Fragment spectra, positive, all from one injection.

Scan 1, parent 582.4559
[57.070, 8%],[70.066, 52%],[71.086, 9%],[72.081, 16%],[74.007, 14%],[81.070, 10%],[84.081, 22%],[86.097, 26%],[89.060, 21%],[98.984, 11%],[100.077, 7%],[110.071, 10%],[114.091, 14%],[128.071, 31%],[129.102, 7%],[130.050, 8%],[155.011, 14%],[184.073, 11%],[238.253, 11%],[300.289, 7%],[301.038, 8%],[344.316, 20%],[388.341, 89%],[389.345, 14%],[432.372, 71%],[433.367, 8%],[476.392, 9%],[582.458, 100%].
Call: Fragments with one fitting formula: 86.097 C5H12N+, 84.081 C5H10N+, 70.066 C4H8N+.

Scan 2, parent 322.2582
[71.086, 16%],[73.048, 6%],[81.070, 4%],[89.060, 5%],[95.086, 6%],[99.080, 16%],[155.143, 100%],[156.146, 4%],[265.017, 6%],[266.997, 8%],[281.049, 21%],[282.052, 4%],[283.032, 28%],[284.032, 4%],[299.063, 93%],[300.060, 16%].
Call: Fragments with one fitting formula: 99.080 C6H11O+, 95.086 C7H11+, 71.086 C5H11+.

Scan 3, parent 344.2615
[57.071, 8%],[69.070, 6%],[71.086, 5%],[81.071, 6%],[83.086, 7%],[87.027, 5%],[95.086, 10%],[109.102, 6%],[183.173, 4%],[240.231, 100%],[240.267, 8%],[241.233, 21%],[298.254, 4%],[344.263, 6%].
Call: Ion formula C19H38NO2S+; adduct and structure open. This scan alone may not settle the call.

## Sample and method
Organism listed for the study: Rattus norvegicus
Instrument: Thermo Q Exactive HF-X Orbitrap
Method: positive ion mode, reversed phase HSS T3
Sample: material: Rat H9C2 cell line; chromatography: Reversed phase; ACQUITY UPLC HSS T3 (100 x 2.1mm,1.8um)
Dataset: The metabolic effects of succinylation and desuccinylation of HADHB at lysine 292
